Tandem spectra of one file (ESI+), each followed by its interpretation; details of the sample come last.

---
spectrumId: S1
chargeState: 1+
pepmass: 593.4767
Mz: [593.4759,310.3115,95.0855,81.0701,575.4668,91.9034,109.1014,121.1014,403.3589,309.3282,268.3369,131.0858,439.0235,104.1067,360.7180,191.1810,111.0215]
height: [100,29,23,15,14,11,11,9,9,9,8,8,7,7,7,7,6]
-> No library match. No confident formula. Mass differences fit H2O to 575.4668. Small ions: 131.0858 C10H11+, 121.1014 C9H13+, 109.1014 C8H13+, 104.1067 C5H14NO+, 95.0855 C7H11+, 81.0701 C6H9+. Retention 774 s.

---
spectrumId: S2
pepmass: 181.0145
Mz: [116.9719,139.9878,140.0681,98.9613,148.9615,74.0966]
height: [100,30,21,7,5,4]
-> Likely inorganic or metal-containing ion. Retention 776 s.

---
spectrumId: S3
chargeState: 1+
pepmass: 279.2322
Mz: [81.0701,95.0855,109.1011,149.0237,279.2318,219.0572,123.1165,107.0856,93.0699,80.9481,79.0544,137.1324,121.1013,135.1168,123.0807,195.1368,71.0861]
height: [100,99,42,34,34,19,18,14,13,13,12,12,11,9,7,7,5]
ann: ["C6H9+","C7H11+","C8H13+",null,"precursor",null,"C9H15+","C8H11+","C7H9+",null,"C6H7+","C10H17+","C9H13+","C10H15+","C8H11O+",null,"C5H11+"]
-> Ion formula C18H31O2+; adduct and structure open. Retention 800 s.

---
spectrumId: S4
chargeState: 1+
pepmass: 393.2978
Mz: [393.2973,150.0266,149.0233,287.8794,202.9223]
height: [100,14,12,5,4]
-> Ion formula C22H42NaO4+; adduct and structure open. This ion alone may not settle the call. Retention 805 s.

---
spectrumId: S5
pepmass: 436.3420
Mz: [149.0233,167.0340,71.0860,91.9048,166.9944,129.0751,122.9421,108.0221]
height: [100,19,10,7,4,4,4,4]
ann: ["C8H5O3+","C8H7O4+","C5H11+",null,null,null,null,null]
-> C26H46NO4+; most likely C26H42O4 as [M+NH4]+. No structure assigned. Class: Benzene and substituted derivatives. Retention 807 s.
Chance of each structure for C26H42O4 [M+NH4]+: Dinonyl phthalate, CCCCCCCCCOC(=O)c1ccccc1C(=O)OCCCCCCCCC: 0.11; Octyl decyl phthalate, CCCCCCCCCCOC(=O)c1ccccc1C(=O)OCCCCCCCC: 0.05; 1-O-heptyl 2-O-undecyl benzene-1,2-dicarboxylate, CCCCCCCCCCCOC(=O)c1ccccc1C(=O)OCCCCCCC: 0.04; bis(2-ethylheptyl) benzene-1,2-dicarboxylate, CCCCCC(CC)COC(=O)c1ccccc1C(=O)OCC(CC)CCCCC: 0.03; something else: 0.77

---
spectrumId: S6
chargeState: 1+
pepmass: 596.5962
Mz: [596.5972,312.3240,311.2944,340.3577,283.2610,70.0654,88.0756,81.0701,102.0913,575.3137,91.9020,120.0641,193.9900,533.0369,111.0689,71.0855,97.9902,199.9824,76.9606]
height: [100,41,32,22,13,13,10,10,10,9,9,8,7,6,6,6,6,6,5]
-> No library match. No confident formula. Small ions: 102.0913 C5H12NO+, 88.0756 C4H10NO+, 81.0701 C6H9+, 71.0855 C5H11+, 70.0654 C4H8N+. Retention 811 s.

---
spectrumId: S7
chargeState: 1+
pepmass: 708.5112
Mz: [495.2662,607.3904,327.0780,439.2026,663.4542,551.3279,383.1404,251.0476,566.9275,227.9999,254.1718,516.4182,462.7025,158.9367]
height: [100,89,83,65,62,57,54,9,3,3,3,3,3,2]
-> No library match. Tentative formulas, best first: C44H71NO4P+ (91% of fragment height). Mass differences fit C2H7N to 663.4542. Retention 831 s.

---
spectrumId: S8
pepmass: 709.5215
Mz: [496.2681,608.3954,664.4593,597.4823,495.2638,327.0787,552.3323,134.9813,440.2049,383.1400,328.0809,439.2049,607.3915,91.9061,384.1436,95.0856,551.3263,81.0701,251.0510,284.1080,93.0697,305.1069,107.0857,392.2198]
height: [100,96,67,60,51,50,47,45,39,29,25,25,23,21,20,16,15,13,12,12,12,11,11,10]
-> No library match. No confident formula. Small ions: 107.0857 C8H11+, 95.0856 C7H11+, 93.0697 C7H9+, 81.0701 C6H9+. Retention 847 s.

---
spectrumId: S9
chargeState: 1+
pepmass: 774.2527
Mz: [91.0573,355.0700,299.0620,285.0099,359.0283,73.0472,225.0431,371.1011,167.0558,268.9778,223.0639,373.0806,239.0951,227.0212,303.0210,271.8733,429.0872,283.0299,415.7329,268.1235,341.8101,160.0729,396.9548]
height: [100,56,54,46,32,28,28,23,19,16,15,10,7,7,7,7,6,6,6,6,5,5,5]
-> Likely siloxane background ion. Retention 847 s.

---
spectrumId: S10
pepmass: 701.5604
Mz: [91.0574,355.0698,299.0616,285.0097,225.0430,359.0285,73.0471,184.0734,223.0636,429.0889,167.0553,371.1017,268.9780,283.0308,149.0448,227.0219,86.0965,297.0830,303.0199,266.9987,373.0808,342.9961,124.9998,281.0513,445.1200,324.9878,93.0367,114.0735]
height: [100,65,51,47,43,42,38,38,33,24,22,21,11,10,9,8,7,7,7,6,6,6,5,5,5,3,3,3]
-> Best ion formula, uncertain: C39H78N2O6P+. Retention 848 s.

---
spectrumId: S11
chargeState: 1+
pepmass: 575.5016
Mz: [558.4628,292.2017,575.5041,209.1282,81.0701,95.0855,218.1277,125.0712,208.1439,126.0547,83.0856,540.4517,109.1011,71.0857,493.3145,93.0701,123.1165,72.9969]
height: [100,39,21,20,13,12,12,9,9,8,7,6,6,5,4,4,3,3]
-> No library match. No confident formula. Small ions: 126.0547 C6H8NO2+, 125.0712 C6H9N2O+, 109.1011 C8H13+, 95.0855 C7H11+, 83.0856 C6H11+, 81.0701 C6H9+, 71.0857 C5H11+. Retention 848 s.

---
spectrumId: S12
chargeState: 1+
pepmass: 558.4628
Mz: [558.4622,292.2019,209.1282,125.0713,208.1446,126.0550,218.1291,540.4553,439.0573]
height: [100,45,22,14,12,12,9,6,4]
ann: ["precursor","C16H26N3O2+","C11H17N2O2+","C6H9N2O+","C11H18N3O+","C6H8NO2+","C12H16N3O+",null,null]
-> Best ion formula, uncertain: C34H60N3O3+. Retention 851 s.

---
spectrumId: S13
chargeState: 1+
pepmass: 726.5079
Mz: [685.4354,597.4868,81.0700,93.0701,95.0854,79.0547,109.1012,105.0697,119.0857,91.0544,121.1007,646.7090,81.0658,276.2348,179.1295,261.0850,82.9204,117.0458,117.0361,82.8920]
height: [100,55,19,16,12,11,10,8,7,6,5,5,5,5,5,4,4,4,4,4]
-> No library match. No confident formula. Small ions: 121.1007 C9H13+, 119.0857 C9H11+, 109.1012 C8H13+, 105.0697 C8H9+, 95.0854 C7H11+, 93.0701 C7H9+, 91.0544 C7H7+, 81.0700 C6H9+, 79.0547 C6H7+. Retention 856 s.

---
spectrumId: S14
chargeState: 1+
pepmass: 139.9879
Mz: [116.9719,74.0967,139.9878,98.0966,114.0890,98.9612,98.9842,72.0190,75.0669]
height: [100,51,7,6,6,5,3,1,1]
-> Likely inorganic or metal-containing ion. A better scan would help confirm this. Retention 859 s.

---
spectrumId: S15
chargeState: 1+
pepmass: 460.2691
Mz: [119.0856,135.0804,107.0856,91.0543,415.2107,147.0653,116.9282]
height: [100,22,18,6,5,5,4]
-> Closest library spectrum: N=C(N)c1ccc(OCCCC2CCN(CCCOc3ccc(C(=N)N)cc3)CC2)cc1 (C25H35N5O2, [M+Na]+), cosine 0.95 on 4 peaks; too weak to name it. Tentative formulas, best first: C26H38NO6+ (93% of fragment height). Under C26H38NO6+: main product ions: 415.2107 C24H31O6+, 147.0653 C6H11O4+, 135.0804 C9H11O+, 119.0856 C9H11+, 107.0856 C8H11+, 91.0543 C7H7+. Retention 905 s.

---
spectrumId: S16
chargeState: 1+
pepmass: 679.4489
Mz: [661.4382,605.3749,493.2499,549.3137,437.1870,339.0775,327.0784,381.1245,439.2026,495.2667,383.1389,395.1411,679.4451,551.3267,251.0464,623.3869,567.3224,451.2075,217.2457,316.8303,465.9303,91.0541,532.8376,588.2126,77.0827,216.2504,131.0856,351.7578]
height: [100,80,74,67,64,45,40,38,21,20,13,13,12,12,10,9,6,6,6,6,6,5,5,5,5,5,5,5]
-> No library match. Tentative formulas, best first: C42H64O5P+ (87% of fragment height). The first would be C42H63O5P as [M+H]+. Under C42H64O5P+: fragment formulas: 661.4382 C42H62O4P+, 623.3869 C38H56O5P+, 605.3749 C38H54O4P+, 567.3224 C34H48O5P+, 551.3267 C34H48O4P+, 549.3137 C34H46O4P+, 495.2667 C30H40O4P+, 493.2499 C30H38O4P+, 439.2026 C26H32O4P+, 437.1870 C26H30O4P+, 395.1411 C23H24O4P+, 381.1245 C22H22O4P+, 339.0775 C19H16O4P+, 327.0784 C18H16O4P+, 251.0464 C12H12O4P+, 131.0856 C10H11+, 91.0541 C7H7+. Mass differences fit H2O to 661.4382. Retention 923 s.

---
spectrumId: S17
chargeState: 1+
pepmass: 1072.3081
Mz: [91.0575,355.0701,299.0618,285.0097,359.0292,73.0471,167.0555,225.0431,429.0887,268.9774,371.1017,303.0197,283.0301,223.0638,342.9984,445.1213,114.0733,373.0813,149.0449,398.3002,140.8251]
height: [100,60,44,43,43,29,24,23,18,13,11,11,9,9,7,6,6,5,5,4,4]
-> Likely siloxane background ion. Retention 1003 s.

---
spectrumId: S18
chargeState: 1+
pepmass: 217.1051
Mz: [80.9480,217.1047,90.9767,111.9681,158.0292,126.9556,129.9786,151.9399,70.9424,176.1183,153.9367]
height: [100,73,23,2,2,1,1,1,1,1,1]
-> Likely inorganic or metal-containing ion. Retention 1009 s.

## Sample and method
The study covers: Homo sapiens, Solanum lycopersicum
Acquired on: Q Exactive
Study design: Benchmark dataset of mixtures of four extracts (human serum reference material, two human fecal samples, tomato seedling) combined at defined ratios. Runs were acquired on a Q Exactive under three chromatographic conditions to test ordination methods on gradients of sample proportions.
Preparation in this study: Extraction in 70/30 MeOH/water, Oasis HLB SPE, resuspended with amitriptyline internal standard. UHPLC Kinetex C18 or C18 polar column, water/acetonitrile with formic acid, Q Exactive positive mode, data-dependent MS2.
Run details: material: human serum (NIST SRM 1950); extract: 70/30 methanol/water, SPE; method: C18 chromatography, positive mode, Q Exactive; group: mixture percent fecal 1_fecal 2_tomato_serum: 0_0_0_100
Dataset: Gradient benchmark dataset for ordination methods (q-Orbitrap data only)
